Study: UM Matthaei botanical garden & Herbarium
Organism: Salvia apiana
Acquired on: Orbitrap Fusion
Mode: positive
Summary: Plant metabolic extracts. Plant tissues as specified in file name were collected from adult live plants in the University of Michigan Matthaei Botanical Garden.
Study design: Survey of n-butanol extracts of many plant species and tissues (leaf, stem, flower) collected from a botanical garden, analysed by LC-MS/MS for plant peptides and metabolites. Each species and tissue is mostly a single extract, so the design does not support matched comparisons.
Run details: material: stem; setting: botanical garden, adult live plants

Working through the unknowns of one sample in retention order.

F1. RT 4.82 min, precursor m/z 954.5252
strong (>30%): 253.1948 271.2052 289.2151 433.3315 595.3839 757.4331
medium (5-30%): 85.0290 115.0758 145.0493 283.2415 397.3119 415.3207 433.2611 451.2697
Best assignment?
Small ions: 115.0758 C6H11O2+, 85.0290 C4H5O2+.

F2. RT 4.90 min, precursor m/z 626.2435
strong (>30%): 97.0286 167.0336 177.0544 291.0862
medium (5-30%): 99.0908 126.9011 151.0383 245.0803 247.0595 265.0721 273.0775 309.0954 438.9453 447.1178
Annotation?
Likely formula C29H36O14 ([M+NH4]+, ion C29H40NO14+).

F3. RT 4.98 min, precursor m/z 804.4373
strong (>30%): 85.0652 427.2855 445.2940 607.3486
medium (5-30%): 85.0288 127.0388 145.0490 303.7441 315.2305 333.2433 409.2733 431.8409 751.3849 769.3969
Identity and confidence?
Mass differences fit H2O + NH3 to 769.3969. Likely formula C39H62O16 ([M+NH4]+, ion C39H66NO16+). Likely class: Steroids and steroid derivatives.

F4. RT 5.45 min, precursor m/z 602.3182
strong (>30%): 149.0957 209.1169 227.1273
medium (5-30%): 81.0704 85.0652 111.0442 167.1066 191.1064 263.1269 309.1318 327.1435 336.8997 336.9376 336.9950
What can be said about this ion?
Likely formula C29H44O12 ([M+NH4]+, ion C29H48NO12+).

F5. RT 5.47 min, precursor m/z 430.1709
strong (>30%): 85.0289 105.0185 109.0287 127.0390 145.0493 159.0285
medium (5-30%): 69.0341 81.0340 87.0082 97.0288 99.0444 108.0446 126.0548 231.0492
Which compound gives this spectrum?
Tentatively C=CCc1ccc(OC2OC(COC(=O)CC(=O)O)C(O)C(O)C2O)c(OC)c1 or a related isomer (C19H24O10, [M+NH4]+).
Structure candidates for C19H24O10 [M+NH4]+, most likely first: C=CCc1ccc(OC2OC(COC(=O)CC(=O)O)C(O)C(O)C2O)c(OC)c1, p=0.26; not listed, p=0.74

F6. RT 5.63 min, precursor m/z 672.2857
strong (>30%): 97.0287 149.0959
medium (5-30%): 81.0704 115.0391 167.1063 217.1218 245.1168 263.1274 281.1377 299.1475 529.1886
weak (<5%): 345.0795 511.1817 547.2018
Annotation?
Likely formula C31H42O15 ([M+NH4]+, ion C31H46NO15+).

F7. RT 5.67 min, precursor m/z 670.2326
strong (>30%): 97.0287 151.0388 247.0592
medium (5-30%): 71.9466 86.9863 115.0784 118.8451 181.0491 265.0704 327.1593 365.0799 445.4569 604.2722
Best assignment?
Likely formula C30H36O16 ([M+NH4]+, ion C30H40NO16+).

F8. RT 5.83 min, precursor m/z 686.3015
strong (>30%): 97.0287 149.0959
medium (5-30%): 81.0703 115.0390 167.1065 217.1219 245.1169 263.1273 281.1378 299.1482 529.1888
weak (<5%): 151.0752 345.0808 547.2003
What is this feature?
Likely formula C32H44O15 ([M+NH4]+, ion C32H48NO15+).

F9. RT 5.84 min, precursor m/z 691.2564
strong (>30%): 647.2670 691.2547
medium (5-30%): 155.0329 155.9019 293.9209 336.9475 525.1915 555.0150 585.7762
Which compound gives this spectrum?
Mass differences fit CO2 to 647.2670. Ion formula probably C32H44NaO15+.

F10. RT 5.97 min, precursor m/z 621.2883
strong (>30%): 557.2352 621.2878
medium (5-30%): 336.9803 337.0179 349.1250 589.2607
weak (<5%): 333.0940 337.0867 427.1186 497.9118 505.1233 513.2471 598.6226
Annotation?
Mass differences fit CH4O to 589.2607. Ion formula probably C30H46NaO12+.

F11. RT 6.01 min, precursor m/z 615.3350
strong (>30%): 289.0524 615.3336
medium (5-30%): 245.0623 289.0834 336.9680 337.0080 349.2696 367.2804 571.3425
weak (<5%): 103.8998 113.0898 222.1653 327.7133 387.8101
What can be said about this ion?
Likely formula C29H52O12 ([M+Na]+, ion C29H52NaO12+).

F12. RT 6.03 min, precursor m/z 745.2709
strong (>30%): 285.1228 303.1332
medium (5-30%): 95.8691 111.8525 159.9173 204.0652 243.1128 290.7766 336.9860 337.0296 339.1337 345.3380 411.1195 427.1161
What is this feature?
Likely formula C38H40N4O12 ([M+H]+, ion C38H41N4O12+).
Structure candidates for C38H40N4O12 [M+H]+, most likely first: COC(=O)C1C(=O)c2c([nH]c(Cc3[nH]c(C=O)c(C)c3CCOC(=O)CC(=O)O)c2C)C1c1[nH]c(C=C2NC(=O)C(C3CO3)=C2C)c(C)c1CCC(=O)O (in silico), p=0.19; not listed, p=0.81

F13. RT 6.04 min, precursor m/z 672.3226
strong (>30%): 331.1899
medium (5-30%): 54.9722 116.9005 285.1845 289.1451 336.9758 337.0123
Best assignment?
Likely formula C32H46O14 ([M+NH4]+, ion C32H50NO14+).
Structure candidates for C32H46O14 [M+NH4]+, most likely first: C=C1CCC2C(C)(C(=O)OC3OC(CO)C(O)C(O)C3OC3OC(CO)C(O)C(O)C3O)CCCC2(C)C1CC(=O)c1ccoc1, p=0.20; not listed, p=0.80

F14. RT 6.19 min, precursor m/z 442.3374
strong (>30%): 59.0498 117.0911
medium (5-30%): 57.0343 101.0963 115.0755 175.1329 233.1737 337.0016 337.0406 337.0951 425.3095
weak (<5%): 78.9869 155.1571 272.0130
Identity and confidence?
[M+NH4]+ of C21H44O8, probably PPG (7), CC(O)COC(C)COC(C)COC(C)COC(C)COC(C)COC(C)CO.
Structure candidates for C21H44O8 [M+NH4]+, most likely first: PPG (7), CC(O)COC(C)COC(C)COC(C)COC(C)COC(C)COC(C)CO, p=0.85; CC(O)COCC(C)OCC(C)OCC(C)OCC(C)OCC(C)OCC(C)O, p=0.03; not listed, p=0.12

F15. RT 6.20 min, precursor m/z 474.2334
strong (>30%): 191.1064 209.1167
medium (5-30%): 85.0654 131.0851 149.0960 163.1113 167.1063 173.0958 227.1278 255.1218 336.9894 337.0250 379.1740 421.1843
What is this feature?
Ion formula probably C22H36NO10+. This ion alone may not settle the call.

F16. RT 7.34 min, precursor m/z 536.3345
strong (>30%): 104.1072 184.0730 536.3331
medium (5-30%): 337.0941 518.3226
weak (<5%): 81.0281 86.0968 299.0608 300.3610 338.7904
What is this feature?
A weak lead: LPC 18:2;O, C26H50NO8P, [M+H]+.

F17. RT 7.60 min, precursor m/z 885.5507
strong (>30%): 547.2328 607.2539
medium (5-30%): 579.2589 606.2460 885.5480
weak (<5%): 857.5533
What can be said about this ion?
Tentatively Pheophytin-b, C=Cc1c(C)c2cc3nc(c4c5[nH]c(cc6nc(cc1[nH]2)C(C=O)=C6CC)c(C)c5C(=O)C4C(=O)OC)C(CCC(=O)OCC=C(C)CCCC(C)CCCC(C)CCCC(C)C)C3C or a related isomer (C55H72N4O6, [M+H]+).
Structure candidates for C55H72N4O6 [M+H]+, most likely first: Pheophytin-b, C=Cc1c(C)c2cc3nc(c4c5[nH]c(cc6nc(cc1[nH]2)C(C=O)=C6CC)c(C)c5C(=O)C4C(=O)OC)C(CCC(=O)OCC=C(C)CCCC(C)CCCC(C)CCCC(C)C)C3C, p=0.67; not listed, p=0.33

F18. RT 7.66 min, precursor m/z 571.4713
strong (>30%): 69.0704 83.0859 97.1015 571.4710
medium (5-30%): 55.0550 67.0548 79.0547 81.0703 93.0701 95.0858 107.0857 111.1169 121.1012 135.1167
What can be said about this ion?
Ion formula probably C37H63O4+.

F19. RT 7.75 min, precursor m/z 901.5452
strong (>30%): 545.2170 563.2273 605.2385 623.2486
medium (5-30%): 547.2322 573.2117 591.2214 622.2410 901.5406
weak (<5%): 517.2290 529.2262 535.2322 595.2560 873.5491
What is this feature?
Ion formula probably C55H73N4O7+.
Structure candidates for C55H72N4O7 [M+H]+, most likely first: C=CC1=C(C)C2=NC1=CC1=NC(=C(CC)C1=CO)C=c1[nH]c3c(c1C)C(=O)C(O)(C(=O)OC)C=3C1=NC(=C2)C(C)C1CCC(=O)OCC=C(C)CCCC(C)CCCC(C)CCCC(C)C, p=0.50; not listed, p=0.50

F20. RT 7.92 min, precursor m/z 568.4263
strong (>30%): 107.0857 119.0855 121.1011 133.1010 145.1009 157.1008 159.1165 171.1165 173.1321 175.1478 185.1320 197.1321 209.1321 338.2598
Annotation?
Small ions: 145.1009 C11H13+, 133.1010 C10H13+, 119.0855 C9H11+. Tentative formulas, best first: C38H54N3O+ (score 0.16, explains 100%).

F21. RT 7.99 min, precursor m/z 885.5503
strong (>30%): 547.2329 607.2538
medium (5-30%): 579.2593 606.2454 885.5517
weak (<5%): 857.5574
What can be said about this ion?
Tentatively Pheophytin-b, C=Cc1c(C)c2cc3nc(c4c5[nH]c(cc6nc(cc1[nH]2)C(C=O)=C6CC)c(C)c5C(=O)C4C(=O)OC)C(CCC(=O)OCC=C(C)CCCC(C)CCCC(C)CCCC(C)C)C3C or a related isomer (C55H72N4O6, [M+H]+).
Structure candidates for C55H72N4O6 [M+H]+, most likely first: Pheophytin-b, C=Cc1c(C)c2cc3nc(c4c5[nH]c(cc6nc(cc1[nH]2)C(C=O)=C6CC)c(C)c5C(=O)C4C(=O)OC)C(CCC(=O)OCC=C(C)CCCC(C)CCCC(C)CCCC(C)C)C3C, p=0.67; not listed, p=0.33

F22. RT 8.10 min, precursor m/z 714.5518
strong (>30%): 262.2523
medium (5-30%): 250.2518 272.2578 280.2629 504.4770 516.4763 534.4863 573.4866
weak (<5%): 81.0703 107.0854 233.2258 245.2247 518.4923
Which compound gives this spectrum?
Mass differences fit C6H12O6 to 534.4863. A weak lead: HexCer 34:2;O3, C40H75NO9, [M+H]+.

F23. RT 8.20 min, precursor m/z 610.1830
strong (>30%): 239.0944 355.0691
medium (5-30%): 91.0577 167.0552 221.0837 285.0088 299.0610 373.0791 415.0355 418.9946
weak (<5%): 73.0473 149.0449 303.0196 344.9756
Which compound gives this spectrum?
Reads as siloxane background ion.

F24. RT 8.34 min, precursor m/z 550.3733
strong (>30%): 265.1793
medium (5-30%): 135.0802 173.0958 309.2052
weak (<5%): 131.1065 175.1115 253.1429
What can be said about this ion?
Tentatively CCCCOCCOCC(O)COc1ccc(C(C)(C)c2ccc(OCC(O)COCCCC)cc2)cc1 (C31H48O7, [M+NH4]+).
Structure candidates for C31H48O7 [M+NH4]+, most likely first: CCCCOCCOCC(O)COc1ccc(C(C)(C)c2ccc(OCC(O)COCCCC)cc2)cc1, p=0.65; CC(C)COCCOCC(O)COc1ccc(C(C)(C)c2ccc(OCC(O)COCC(C)C)cc2)cc1 (in silico), p=0.03; not listed, p=0.32

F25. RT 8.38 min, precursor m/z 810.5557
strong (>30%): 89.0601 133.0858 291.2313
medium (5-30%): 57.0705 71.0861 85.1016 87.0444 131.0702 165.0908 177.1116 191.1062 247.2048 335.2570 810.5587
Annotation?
Tentatively CCCCCCCCCc1ccc(OCCOCCOCCOCCOCCOCCOCCOCCOCCOCCOCCOCCOCCO)cc1 or a related isomer (C41H76O14, [M+NH4]+).
Structure candidates for C41H76O14 [M+NH4]+, most likely first: CCCCCCCCCc1ccc(OCCOCCOCCOCCOCCOCCOCCOCCOCCOCCOCCOCCOCCO)cc1, p=0.23; CCCCCCC(C)(C)c1ccc(OCCOCCOCCOCCOCCOCCOCCOCCOCCOCCOCCOCCOCCO)cc1, p=0.05; CCC(C)CCC(CC)c1ccc(OCCOCCOCCOCCOCCOCCOCCOCCOCCOCCOCCOCCOCCO)cc1, p=0.05; CCCCCC(C)(CC)c1ccc(OCCOCCOCCOCCOCCOCCOCCOCCOCCOCCOCCOCCOCCO)cc1, p=0.03; not listed, p=0.64

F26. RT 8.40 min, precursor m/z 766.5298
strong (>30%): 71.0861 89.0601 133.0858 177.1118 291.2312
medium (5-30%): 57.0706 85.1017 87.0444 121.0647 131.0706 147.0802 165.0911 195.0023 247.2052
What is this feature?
Tentatively CCCCCCCCCc1ccc(OCCOCCOCCOCCOCCOCCOCCOCCOCCOCCOCCOCCO)cc1 or a related isomer (C39H72O13, [M+NH4]+).
Structure candidates for C39H72O13 [M+NH4]+, most likely first: CCCCCCCCCc1ccc(OCCOCCOCCOCCOCCOCCOCCOCCOCCOCCOCCOCCO)cc1, p=0.33; CCCCCCC(C)(C)c1ccc(OCCOCCOCCOCCOCCOCCOCCOCCOCCOCCOCCOCCO)cc1, p=0.04; not listed, p=0.63

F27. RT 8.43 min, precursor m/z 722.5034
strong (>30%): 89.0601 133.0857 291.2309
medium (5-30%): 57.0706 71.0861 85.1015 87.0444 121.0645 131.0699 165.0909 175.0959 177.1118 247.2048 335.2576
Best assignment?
Tentatively CCCCCCCCCc1ccc(OCCOCCOCCOCCOCCOCCOCCOCCOCCOCCOCCO)cc1 or a related isomer (C37H68O12, [M+NH4]+).
Structure candidates for C37H68O12 [M+NH4]+, most likely first: CCCCCCCCCc1ccc(OCCOCCOCCOCCOCCOCCOCCOCCOCCOCCOCCO)cc1, p=0.37; CCCCCCC(C)(C)c1ccc(OCCOCCOCCOCCOCCOCCOCCOCCOCCOCCOCCO)cc1, p=0.11; CCC(C)CCC(CC)c1ccc(OCCOCCOCCOCCOCCOCCOCCOCCOCCOCCOCCO)cc1, p=0.06; not listed, p=0.46

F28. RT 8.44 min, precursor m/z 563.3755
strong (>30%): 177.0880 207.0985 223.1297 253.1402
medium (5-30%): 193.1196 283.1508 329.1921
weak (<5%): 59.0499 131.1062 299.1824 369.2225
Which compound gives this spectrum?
Tentative formulas, best first: C27H56NaO10+ (score 0.22, explains 95%).

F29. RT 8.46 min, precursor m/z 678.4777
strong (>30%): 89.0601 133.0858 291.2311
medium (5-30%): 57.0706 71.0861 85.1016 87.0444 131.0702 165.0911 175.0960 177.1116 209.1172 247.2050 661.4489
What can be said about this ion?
Mass differences fit NH3 to 661.4489. Tentatively CC(C)CCCCCCc1ccc(OCCOCCOCCOCCOCCOCCOCCOCCOCCOCCO)cc1 or a related isomer (C35H64O11, [M+NH4]+).
Structure candidates for C35H64O11 [M+NH4]+, most likely first: CCCCCCCCCc1ccc(OCCOCCOCCOCCOCCOCCOCCOCCOCCOCCO)cc1, p=0.29; CCCCCCC(C)(C)c1ccc(OCCOCCOCCOCCOCCOCCOCCOCCOCCOCCO)cc1, p=0.14; CC(C)C(C)CC(C)(C)c1ccc(OCCOCCOCCOCCOCCOCCOCCOCCOCCOCCO)cc1, p=0.06; CC(C)CCCCCCc1ccc(OCCOCCOCCOCCOCCOCCOCCOCCOCCOCCO)cc1, p=0.03; not listed, p=0.48

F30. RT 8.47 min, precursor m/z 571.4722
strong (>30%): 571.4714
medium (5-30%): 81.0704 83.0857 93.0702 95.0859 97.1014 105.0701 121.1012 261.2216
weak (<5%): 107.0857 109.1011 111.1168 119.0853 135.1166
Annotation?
Ion formula probably C37H63O4+.

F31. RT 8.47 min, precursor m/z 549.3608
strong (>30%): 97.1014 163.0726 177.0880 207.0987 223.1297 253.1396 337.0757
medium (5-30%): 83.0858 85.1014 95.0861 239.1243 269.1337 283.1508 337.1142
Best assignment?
Small ions: 97.1014 C7H13+, 95.0861 C7H11+, 83.0858 C6H11+.
